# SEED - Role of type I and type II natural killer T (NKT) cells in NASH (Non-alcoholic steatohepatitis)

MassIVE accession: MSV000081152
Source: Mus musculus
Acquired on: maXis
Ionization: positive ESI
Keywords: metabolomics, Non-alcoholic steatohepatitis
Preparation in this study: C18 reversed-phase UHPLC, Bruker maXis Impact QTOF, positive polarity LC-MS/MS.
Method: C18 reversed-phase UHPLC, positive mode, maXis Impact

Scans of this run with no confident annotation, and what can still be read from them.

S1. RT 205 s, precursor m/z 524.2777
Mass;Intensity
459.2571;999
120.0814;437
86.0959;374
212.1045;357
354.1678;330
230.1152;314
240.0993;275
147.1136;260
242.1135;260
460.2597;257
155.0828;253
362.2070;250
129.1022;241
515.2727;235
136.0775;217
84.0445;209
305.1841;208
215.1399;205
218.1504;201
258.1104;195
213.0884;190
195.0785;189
Small ions: 120.0814 C8H10N+, 86.0959 C5H12N+, 84.0445 C4H6NO+. Possible markers: 120.0814 (phenylalanine immonium), 86.0959 (leucine or isoleucine immonium), 84.0445 (glutamate or glutamine fragment).

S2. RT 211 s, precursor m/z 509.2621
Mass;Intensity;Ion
120.0817;999;C8H10N+
136.0767;803;C8H10NO+
249.1262;379;C13H17N2O3+
86.0974;351;C5H12N+
277.1203;333;C14H17N2O4+
129.1040;282;
110.0703;267;
159.0929;237;C10H11N2+
233.1533;215;
187.1454;212;C9H19N2O2+
215.1397;191;C10H19N2O3+
217.0804;185;
102.0562;169;C4H8NO2+
121.0848;160;
70.0649;158;C4H8N+
327.1324;133;C13H19N4O6+
169.1349;132;C9H17N2O+
250.1264;126;
278.1170;121;
143.1180;121;C7H15N2O+
201.1225;116;
185.0928;114;C8H13N2O3+
C24H37N4O8+; most likely C24H36N4O8 as [M+H]+. No structure assigned.

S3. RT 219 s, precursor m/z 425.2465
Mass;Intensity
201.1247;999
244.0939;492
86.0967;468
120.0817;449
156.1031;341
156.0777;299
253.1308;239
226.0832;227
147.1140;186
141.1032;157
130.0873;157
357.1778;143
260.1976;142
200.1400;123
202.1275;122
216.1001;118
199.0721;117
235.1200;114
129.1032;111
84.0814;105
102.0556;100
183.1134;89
Small ions: 156.1031 C8H14NO2+, 141.1032 C7H13N2O+, 130.0873 C6H12NO2+, 129.1032 C6H13N2O+, 120.0817 C8H10N+, 102.0556 C4H8NO2+, 86.0967 C5H12N+, 84.0814 C5H10N+. Possible markers: 120.0817 (phenylalanine immonium), 86.0967 (leucine or isoleucine immonium).

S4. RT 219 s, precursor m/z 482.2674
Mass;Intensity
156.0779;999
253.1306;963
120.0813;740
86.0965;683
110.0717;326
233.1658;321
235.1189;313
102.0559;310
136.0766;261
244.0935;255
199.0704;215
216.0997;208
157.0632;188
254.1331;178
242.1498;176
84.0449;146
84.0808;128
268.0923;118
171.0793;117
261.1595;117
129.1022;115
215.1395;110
Small ions: 136.0766 C8H10NO+, 120.0813 C8H10N+, 102.0559 C4H8NO2+, 86.0965 C5H12N+, 84.0808 C5H10N+, 84.0449 C4H6NO+. Possible markers: 136.0766 (tyrosine immonium), 120.0813 (phenylalanine immonium), 86.0965 (leucine or isoleucine immonium). Ranked ion formulas (unconfirmed): C27H36N3O5+, score 0.25.

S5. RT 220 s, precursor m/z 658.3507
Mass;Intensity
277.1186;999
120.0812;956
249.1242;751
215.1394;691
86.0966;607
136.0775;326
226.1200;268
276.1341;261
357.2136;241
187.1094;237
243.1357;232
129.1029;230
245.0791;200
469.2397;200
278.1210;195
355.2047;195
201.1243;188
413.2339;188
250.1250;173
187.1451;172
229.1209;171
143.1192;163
Small ions: 143.1192 C7H15N2O+, 120.0812 C8H10N+, 86.0966 C5H12N+. Possible markers: 120.0812 (phenylalanine immonium), 86.0966 (leucine or isoleucine immonium).

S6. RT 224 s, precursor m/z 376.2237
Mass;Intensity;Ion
120.0811;999;C8H10N+
229.1557;699;C11H21N2O3+
217.1355;559;C13H17N2O+
70.0657;377;C4H8N+
86.0969;349;C5H12N+
172.1166;303;
121.0844;128;
104.0544;122;
245.1309;106;C14H17N2O2+
103.0557;104;C8H7+
218.1410;97;
230.1557;91;C15H20NO+
156.0780;87;C6H10N3O2+
131.0521;86;
185.1655;76;C10H21N2O+
110.0707;76;C5H8N3+
146.0618;76;C9H8NO+
263.1361;70;
132.0824;69;C9H10N+
233.1660;64;C14H21N2O+
159.0917;62;C10H11N2+
132.1017;59;C6H14NO2+
Tentative composition C20H30N3O4+. This scan alone may not settle the call.

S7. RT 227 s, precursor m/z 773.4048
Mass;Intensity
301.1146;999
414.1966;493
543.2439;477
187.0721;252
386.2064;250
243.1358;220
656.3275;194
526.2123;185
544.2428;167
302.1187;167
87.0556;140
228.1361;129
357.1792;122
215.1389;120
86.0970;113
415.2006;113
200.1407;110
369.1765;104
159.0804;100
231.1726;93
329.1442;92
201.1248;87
Small ions: 87.0556 C3H7N2O+, 86.0970 C5H12N+.

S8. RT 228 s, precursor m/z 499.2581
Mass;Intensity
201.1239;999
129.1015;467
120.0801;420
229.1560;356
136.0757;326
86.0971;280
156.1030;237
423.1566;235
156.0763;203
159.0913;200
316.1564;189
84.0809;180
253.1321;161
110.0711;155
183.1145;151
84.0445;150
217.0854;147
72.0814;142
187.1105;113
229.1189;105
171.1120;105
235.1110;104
Small ions: 156.1030 C8H14NO2+, 110.0711 C5H8N3+, 86.0971 C5H12N+, 84.0809 C5H10N+, 84.0445 C4H6NO+, 72.0814 C4H10N+. Possible markers: 110.0711 (histidine immonium), 86.0971 (leucine or isoleucine immonium), 84.0809 (lysine or pipecolate immonium).

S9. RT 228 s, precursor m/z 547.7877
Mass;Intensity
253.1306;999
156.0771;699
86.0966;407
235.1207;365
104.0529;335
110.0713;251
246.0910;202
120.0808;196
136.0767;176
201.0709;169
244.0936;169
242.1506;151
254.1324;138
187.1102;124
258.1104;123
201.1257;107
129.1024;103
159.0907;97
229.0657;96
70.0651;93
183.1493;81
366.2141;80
Small ions: 156.0771 C6H10N3O2+, 136.0767 C8H10NO+, 120.0808 C8H10N+, 110.0713 C5H8N3+, 86.0966 C5H12N+, 70.0651 C4H8N+. Possible markers: 136.0767 (tyrosine immonium), 120.0808 (phenylalanine immonium), 110.0713 (histidine immonium).

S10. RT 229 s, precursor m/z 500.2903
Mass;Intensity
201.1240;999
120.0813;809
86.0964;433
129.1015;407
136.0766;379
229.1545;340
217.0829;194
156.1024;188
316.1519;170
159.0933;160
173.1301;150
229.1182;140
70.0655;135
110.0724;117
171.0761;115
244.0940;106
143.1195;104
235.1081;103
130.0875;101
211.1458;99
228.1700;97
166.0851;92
Small ions: 143.1195 C7H15N2O+, 130.0875 C6H12NO2+, 120.0813 C8H10N+, 86.0964 C5H12N+, 70.0655 C4H8N+. Possible markers: 120.0813 (phenylalanine immonium), 86.0964 (leucine or isoleucine immonium).

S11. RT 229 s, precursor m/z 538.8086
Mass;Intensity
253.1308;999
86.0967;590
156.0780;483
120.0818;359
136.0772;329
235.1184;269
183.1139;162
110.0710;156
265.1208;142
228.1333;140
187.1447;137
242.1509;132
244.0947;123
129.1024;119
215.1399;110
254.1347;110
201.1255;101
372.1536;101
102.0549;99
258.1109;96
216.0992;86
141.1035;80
Small ions: 141.1035 C7H13N2O+, 136.0772 C8H10NO+, 120.0818 C8H10N+, 102.0549 C4H8NO2+, 86.0967 C5H12N+. Possible markers: 136.0772 (tyrosine immonium), 120.0818 (phenylalanine immonium), 86.0967 (leucine or isoleucine immonium).

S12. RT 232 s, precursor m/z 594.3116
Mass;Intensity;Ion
201.1245;999;C9H17N2O3+
120.0813;960;C8H10N+
229.1188;596;C10H17N2O4+
233.1653;297;C14H21N2O+
376.1862;230;
261.1596;206;
136.0768;188;C8H10NO+
86.0964;174;C5H12N+
215.1377;138;
202.1268;125;
110.0720;111;C5H8N3+
230.1231;105;
377.1894;96;
70.0648;95;C4H8N+
129.1032;93;C6H13N2O+
219.1352;93;C9H19N2O4+
235.1077;81;
143.1176;72;C7H15N2O+
173.1258;72;
229.1531;71;
331.1683;68;C18H23N2O4+
217.0859;68;
Tentatively CC(C)CC(NC(=O)C(NC(=O)C(N)CCC(=O)O)C(C)C)C(=O)NC(Cc1ccccc1)C(=O)NC(CO)C(=O)O or a related isomer (C28H43N5O9, [M+H]+). Class: Polypeptides.

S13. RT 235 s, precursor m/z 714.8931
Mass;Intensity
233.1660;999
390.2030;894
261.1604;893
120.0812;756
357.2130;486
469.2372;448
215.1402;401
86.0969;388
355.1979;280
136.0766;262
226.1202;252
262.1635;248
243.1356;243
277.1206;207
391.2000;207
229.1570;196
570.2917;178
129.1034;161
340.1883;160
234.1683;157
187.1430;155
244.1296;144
Small ions: 136.0766 C8H10NO+, 129.1034 C6H13N2O+, 120.0812 C8H10N+, 86.0969 C5H12N+. Possible markers: 136.0766 (tyrosine immonium), 120.0812 (phenylalanine immonium), 86.0969 (leucine or isoleucine immonium).

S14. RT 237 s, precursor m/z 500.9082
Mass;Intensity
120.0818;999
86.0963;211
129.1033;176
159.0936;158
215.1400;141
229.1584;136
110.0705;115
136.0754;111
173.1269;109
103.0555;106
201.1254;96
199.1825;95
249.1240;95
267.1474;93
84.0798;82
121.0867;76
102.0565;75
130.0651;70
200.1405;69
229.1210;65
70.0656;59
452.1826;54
Small ions: 130.0651 C9H8N+, 129.1033 C6H13N2O+, 120.0818 C8H10N+, 103.0555 C8H7+, 86.0963 C5H12N+, 70.0656 C4H8N+. Possible markers: 120.0818 (phenylalanine immonium), 86.0963 (leucine or isoleucine immonium).

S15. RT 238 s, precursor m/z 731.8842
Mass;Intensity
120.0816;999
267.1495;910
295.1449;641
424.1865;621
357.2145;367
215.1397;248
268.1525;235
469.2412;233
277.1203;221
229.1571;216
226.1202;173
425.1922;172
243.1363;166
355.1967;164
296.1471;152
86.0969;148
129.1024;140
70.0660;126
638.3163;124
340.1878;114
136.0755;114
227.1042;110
Small ions: 120.0816 C8H10N+, 86.0969 C5H12N+, 70.0660 C4H8N+. Possible markers: 120.0816 (phenylalanine immonium).
